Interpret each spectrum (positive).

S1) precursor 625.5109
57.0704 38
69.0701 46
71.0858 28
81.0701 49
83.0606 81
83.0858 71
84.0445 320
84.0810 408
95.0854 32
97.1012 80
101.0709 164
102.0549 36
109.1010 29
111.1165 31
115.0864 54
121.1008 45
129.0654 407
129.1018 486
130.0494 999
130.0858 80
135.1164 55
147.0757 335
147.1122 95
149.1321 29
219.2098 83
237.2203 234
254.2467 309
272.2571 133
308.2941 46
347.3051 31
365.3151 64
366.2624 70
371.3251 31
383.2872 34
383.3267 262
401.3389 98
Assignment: Ion C36H69N2O6+, likely [M+H]+ of C36H68N2O6; structure open. (p = 0.79). Observed at 22.7 min.
Peak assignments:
69.0701 C5H9+
81.0701 C6H9+
83.0606 C4H7N2+
83.0858 C6H11+
84.0445 C4H6NO+
84.0810 C5H10N+
97.1012 C7H13+
101.0709 C4H9N2O+
115.0864 C5H11N2O+
121.1008 C9H13+
129.0654 C5H9N2O2+
129.1018 C6H13N2O+
130.0494 C5H8NO3+
130.0858 C6H12NO2+
135.1164 C10H15+
147.0757 C5H11N2O3+
147.1122 C6H15N2O2+
219.2098 C16H27+
237.2203 C16H29O+
254.2467 C16H32NO+
272.2571 C16H34NO2+
308.2941 C20H38NO+
365.3151 C22H41N2O2+
366.2624 C21H36NO4+
383.3267 C22H43N2O3+

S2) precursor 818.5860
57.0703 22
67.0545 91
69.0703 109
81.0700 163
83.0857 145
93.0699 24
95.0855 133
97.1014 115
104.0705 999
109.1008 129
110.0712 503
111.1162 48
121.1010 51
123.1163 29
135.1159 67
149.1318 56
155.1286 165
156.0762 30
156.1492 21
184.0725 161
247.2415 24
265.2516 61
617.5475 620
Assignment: Low-mass fragments fit 155.1286 C7H15N4+, 149.1318 C11H17+, 135.1159 C10H15+, 121.1010 C9H13+, 110.0712 C5H8N3+, 109.1008 C8H13+, 104.0705 C4H10NO2+, 97.1014 C7H13+, 95.0855 C7H11+, 83.0857 C6H11+, 81.0700 C6H9+, 69.0703 C5H9+, 67.0545 C5H7+. No confident formula. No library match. Observed at 22.9 min.

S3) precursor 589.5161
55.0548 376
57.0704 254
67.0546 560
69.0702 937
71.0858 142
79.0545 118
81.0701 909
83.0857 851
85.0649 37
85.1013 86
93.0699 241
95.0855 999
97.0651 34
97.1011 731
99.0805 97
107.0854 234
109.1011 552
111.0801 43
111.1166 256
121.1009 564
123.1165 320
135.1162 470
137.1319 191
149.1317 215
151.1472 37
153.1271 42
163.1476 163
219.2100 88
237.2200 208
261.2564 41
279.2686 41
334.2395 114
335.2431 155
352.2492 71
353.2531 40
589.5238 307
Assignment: Ion C38H69O4+, likely [M+H-H2O]+ of C38H70O5; structure open. Class: Glycerolipids. (p = 0.88). Observed at 22.8 min.
Peak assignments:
55.0548 C4H7+
57.0704 C4H9+
67.0546 C5H7+
69.0702 C5H9+
71.0858 C5H11+
79.0545 C6H7+
81.0701 C6H9+
83.0857 C6H11+
85.1013 C6H13+
93.0699 C7H9+
95.0855 C7H11+
97.1011 C7H13+
99.0805 C6H11O+
107.0854 C8H11+
109.1011 C8H13+
111.0801 C7H11O+
111.1166 C8H15+
121.1009 C9H13+
123.1165 C9H15+
135.1162 C10H15+
137.1319 C10H17+
149.1317 C11H17+
153.1271 C10H17O+
163.1476 C12H19+
219.2100 C16H27+
237.2200 C16H29O+
261.2564 C19H33+
279.2686 C19H35O+
589.5238 C38H69O4+ (precursor)

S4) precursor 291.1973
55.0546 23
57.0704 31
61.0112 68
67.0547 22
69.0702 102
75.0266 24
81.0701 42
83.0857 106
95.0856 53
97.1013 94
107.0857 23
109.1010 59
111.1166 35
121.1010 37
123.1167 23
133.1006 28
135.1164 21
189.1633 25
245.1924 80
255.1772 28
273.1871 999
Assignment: Precursor loses H2O to 273.1871. Tentative formulas, best first: C15H31O3S+ (score 0.80, explains 100%). If right, neutral C15H30O3S, [M+H]+. If C15H31O3S+: fragment formulas: 273.1871 C15H29O2S+, 245.1924 C14H29OS+, 109.1010 C8H13+, 97.1013 C7H13+, 95.0856 C7H11+, 83.0857 C6H11+, 81.0701 C6H9+, 69.0702 C5H9+, 61.0112 C2H5S+. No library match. Observed at 22.9 min.

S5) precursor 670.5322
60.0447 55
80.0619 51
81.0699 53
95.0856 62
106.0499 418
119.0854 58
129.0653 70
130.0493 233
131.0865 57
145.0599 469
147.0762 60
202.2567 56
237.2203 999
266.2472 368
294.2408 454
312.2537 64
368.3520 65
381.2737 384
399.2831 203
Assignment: [M+NH4]+ of C37H68N2O7; a weak lead is CCCCCCCCC=CCCCCCCCCCC(=O)OC(CCCCC)CCCCCC(=O)NCC(=O)NC(CO)C(=O)O or something close to it. Class: Carboxylic acids and derivatives. (p = 0.52). Observed at 23.2 min.
Peak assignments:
60.0447 C2H6NO+
81.0699 C6H9+
95.0856 C7H11+
106.0499 C3H8NO3+
119.0854 C9H11+
129.0653 C5H9N2O2+
130.0493 C5H8NO3+
145.0599 C5H9N2O3+
147.0762 C5H11N2O3+
237.2203 C16H29O+
266.2472 C17H32NO+
312.2537 C18H34NO3+
368.3520 C23H46NO2+
381.2737 C21H37N2O4+
399.2831 C21H39N2O5+

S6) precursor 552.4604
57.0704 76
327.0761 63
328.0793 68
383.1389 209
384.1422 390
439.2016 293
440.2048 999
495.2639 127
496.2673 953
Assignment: Composition C33H62NO5+; not identified further. This scan alone may not settle the call. Some main peaks are unassigned, so the spectrum may be mixed. Observed at 22.9 min.

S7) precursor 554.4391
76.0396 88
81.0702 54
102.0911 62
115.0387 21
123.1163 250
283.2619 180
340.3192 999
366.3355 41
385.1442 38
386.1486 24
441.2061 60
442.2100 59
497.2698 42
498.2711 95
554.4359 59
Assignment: Composition C32H60NO6+; not identified further. Class: Fatty Acyls. This scan alone may not settle the call. (p = 0.91). Observed at 22.9 min.
Peak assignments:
76.0396 C2H6NO2+
81.0702 C6H9+
102.0911 C5H12NO+
123.1163 C9H15+
283.2619 C18H35O2+
340.3192 C21H42NO2+
366.3355 C23H44NO2+
554.4359 C32H60NO6+ (precursor)

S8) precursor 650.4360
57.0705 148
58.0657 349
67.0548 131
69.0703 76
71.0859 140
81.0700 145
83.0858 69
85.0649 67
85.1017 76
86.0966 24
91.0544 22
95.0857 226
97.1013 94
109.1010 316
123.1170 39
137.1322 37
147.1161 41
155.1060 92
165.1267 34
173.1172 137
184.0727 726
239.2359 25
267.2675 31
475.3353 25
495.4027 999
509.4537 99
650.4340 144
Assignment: [M+H]+ of C33H64NO9P; a weak lead is CCCCCCCCCCCCCCCC(=O)OC(COC(=O)CCCCC)COP(=O)(O)OCCNC(=O)CCCCC or something close to it. Class: Glycerophospholipids. (p = 0.51). Observed at 23.3 min.
Peak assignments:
57.0705 C4H9+
58.0657 C3H8N+
67.0548 C5H7+
69.0703 C5H9+
71.0859 C5H11+
81.0700 C6H9+
83.0858 C6H11+
85.0649 C5H9O+
85.1017 C6H13+
95.0857 C7H11+
97.1013 C7H13+
109.1010 C8H13+
147.1161 C11H15+
155.1060 C9H15O2+
173.1172 C9H17O3+
184.0727 C5H15NO4P+
495.4027 C30H55O5+
509.4537 C32H61O4+
650.4340 C33H65NO9P+ (precursor)

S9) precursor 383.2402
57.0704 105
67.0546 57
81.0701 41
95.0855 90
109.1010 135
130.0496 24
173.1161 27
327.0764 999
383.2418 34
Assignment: Low-mass fragments fit 109.1010 C8H13+, 95.0855 C7H11+, 67.0546 C5H7+, 57.0704 C4H9+. No confident formula. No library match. Observed at 23.0 min.

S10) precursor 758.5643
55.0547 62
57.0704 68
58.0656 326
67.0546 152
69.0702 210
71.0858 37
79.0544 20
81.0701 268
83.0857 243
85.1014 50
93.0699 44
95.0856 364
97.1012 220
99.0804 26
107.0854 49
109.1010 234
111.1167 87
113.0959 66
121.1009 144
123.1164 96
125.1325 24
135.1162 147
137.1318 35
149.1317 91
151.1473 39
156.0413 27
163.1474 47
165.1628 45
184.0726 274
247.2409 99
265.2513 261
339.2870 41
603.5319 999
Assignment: Ion C42H81NO8P+, likely [M+H]+ of C42H80NO8P; structure open. Class: Glycerophospholipids. (p = 0.98). Observed at 22.8 min.
Structure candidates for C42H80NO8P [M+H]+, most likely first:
CCCCCCCCC=CCCCCCCCC(=O)OCC(COP(=O)(O)OCCNC)OC(=O)CCCCCCCC=CCCCCCCCC 30%
CCCCCCCCC=CCCCCCCCC(=O)OCC(COP(=O)(O)OCCCN)OC(=O)CCCCCCCC=CCCCCCCCC 3%
none of these 67%
Peak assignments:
55.0547 C4H7+
57.0704 C4H9+
58.0656 C3H8N+
67.0546 C5H7+
69.0702 C5H9+
81.0701 C6H9+
83.0857 C6H11+
85.1014 C6H13+
93.0699 C7H9+
95.0856 C7H11+
97.1012 C7H13+
107.0854 C8H11+
109.1010 C8H13+
111.1167 C8H15+
113.0959 C7H13O+
121.1009 C9H13+
123.1164 C9H15+
135.1162 C10H15+
149.1317 C11H17+
163.1474 C12H19+
165.1628 C12H21+
184.0726 C5H15NO4P+
247.2409 C18H31+
265.2513 C18H33O+
603.5319 C39H71O4+

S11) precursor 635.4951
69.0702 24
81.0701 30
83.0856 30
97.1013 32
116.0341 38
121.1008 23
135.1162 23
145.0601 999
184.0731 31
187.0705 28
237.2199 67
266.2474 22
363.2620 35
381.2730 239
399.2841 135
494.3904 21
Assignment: Tentative composition C37H67N2O6+. (p = 0.51). Observed at 23.2 min.
Peak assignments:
145.0601 C5H9N2O3+
237.2199 C16H29O+
381.2730 C21H37N2O4+
399.2841 C21H39N2O5+

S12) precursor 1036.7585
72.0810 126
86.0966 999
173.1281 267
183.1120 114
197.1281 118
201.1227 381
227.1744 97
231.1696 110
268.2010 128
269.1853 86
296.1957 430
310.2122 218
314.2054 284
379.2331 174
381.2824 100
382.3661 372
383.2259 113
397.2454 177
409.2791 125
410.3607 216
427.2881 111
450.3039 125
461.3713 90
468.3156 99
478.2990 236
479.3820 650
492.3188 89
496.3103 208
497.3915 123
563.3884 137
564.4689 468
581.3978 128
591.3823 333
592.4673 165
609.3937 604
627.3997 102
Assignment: Low-mass fragments fit 86.0966 C5H12N+, 72.0810 C4H10N+. No confident formula. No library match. Observed at 22.8 min.

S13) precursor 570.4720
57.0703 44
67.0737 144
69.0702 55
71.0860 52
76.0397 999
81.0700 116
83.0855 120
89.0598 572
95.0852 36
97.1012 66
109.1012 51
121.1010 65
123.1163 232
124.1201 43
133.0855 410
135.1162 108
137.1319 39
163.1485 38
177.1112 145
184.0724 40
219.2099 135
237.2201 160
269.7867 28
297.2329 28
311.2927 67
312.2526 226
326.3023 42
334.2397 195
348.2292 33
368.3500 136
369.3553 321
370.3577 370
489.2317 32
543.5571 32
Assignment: Tentative composition C33H64NO6+. This scan alone may not settle the call. (p = 0.76). Observed at 23.3 min.
Structure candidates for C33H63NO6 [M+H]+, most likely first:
CC(C)CCCCCCCCCCC(CC(=O)NCC(=O)O)OC(=O)CC(O)CCCCCCCCCC(C)C (in silico) 14%
none of these 86%
Peak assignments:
57.0703 C4H9+
69.0702 C5H9+
71.0860 C5H11+
76.0397 C2H6NO2+
81.0700 C6H9+
83.0855 C6H11+
97.1012 C7H13+
109.1012 C8H13+
121.1010 C9H13+
123.1163 C9H15+
135.1162 C10H15+
219.2099 C16H27+
237.2201 C16H29O+
311.2927 C20H39O2+
312.2526 C18H34NO3+
368.3500 C23H46NO2+

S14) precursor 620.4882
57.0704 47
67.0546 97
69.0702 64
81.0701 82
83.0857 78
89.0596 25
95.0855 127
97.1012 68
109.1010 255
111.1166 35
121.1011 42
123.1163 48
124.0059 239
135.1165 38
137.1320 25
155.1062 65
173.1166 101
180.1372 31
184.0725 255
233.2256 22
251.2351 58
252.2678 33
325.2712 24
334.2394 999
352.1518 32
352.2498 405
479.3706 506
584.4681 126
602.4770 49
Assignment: [M+H]+ of C34H69NO6S; a weak lead is Sulfobacin A, CC(C)CCCCCCCCCCCC(O)CC(=O)NC(CS(=O)(=O)O)C(O)CCCCCCCCCCCC(C)C or something close to it. Class: Fatty Acyls. (p = 0.53). Observed at 22.7 min.
Structure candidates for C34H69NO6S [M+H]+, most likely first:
Sulfobacin A, CC(C)CCCCCCCCCCCC(O)CC(=O)NC(CS(=O)(=O)O)C(O)CCCCCCCCCCCC(C)C 53%
CCCCCCCCCCCCCCCC(O)C(=O)NC(CS(=O)(=O)O)C(O)CCCCCCCCCCCCCC 9%
none of these 38%
Peak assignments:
57.0704 C4H9+
67.0546 C5H7+
69.0702 C5H9+
81.0701 C6H9+
83.0857 C6H11+
95.0855 C7H11+
97.1012 C7H13+
109.1010 C8H13+
121.1011 C9H13+
123.1163 C9H15+
124.0059 C2H6NO3S+
155.1062 C9H15O2+
173.1166 C9H17O3+
184.0725 C9H12O4+•
334.2394 C17H36NO3S+
352.2498 C17H38NO4S+
584.4681 C34H66NO4S+ (loss of 2 H2O)

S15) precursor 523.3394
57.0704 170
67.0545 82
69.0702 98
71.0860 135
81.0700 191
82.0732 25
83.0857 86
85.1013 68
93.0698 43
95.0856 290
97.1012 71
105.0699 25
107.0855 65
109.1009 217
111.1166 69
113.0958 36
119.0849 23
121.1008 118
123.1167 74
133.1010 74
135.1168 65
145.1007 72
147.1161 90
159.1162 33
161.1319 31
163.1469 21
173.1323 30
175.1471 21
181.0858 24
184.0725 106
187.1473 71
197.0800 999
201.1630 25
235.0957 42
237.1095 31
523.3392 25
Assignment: Tentative formulas, best first: C33H47O5+ (score 0.79, explains 100%). If C33H47O5+: fragments: 235.0957 C13H15O4+, 197.0800 C10H13O4+, 187.1473 C14H19+, 147.1161 C11H15+, 145.1007 C11H13+, 135.1168 C10H15+, 133.1010 C10H13+, 123.1167 C9H15+, 121.1008 C9H13+, 111.1166 C8H15+, 109.1009 C8H13+, 107.0855 C8H11+, 97.1012 C7H13+, 95.0856 C7H11+, 93.0698 C7H9+, 85.1013 C6H13+, 83.0857 C6H11+, 81.0700 C6H9+, 71.0860 C5H11+, 69.0702 C5H9+, 67.0545 C5H7+, 57.0704 C4H9+. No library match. Observed at 23.2 min.

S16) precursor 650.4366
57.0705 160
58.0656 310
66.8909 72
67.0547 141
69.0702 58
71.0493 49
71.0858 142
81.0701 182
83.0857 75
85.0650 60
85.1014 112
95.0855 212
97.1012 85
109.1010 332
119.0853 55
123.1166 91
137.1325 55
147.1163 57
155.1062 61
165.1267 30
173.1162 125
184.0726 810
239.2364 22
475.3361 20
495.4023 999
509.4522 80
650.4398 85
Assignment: [M+H]+ of C33H64NO9P; a weak lead is CCCCCCCCCCCCCCCC(=O)OC(COC(=O)CCCCC)COP(=O)(O)OCCNC(=O)CCCCC or something close to it. Class: Glycerophospholipids. (p = 0.51). Observed at 22.9 min.
Peak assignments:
57.0705 C4H9+
58.0656 C3H8N+
67.0547 C5H7+
69.0702 C5H9+
71.0493 C4H7O+
71.0858 C5H11+
81.0701 C6H9+
83.0857 C6H11+
85.0650 C5H9O+
85.1014 C6H13+
95.0855 C7H11+
97.1012 C7H13+
109.1010 C8H13+
119.0853 C9H11+
123.1166 C9H15+
137.1325 C10H17+
147.1163 C11H15+
155.1062 C9H15O2+
173.1162 C9H17O3+
184.0726 C5H15NO4P+
495.4023 C30H55O5+
650.4398 C33H65NO9P+ (precursor)

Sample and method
Organism: Pseudoalteromonas denitrificans
Instrument: Q Exactive Plus
Preparation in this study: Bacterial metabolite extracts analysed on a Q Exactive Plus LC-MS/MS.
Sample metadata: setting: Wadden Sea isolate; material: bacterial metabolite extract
Data set: microbeMASST submission MPI Bremen
MassIVE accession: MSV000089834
